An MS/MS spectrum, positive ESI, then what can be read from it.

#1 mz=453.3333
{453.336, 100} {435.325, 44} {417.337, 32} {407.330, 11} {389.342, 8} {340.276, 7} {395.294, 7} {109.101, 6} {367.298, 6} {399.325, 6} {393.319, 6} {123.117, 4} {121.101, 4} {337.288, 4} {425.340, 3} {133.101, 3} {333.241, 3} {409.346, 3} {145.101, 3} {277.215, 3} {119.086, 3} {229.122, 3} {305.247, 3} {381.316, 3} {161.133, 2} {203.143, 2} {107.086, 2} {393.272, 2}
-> By mass alone: 145.101 C11H13+, 133.101 C10H13+, 123.117 C9H15+, 119.086 C9H11+, 109.101 C8H13+. Elutes at 402 s.

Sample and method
Organisms in the study include: Homo sapiens, Felis catus
Mass spectrometer: qExactive
Extract: 70% methanol swab extract
Method: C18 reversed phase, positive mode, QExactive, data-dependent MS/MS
Dataset: Fermentation Festival Samples GNPS
MassIVE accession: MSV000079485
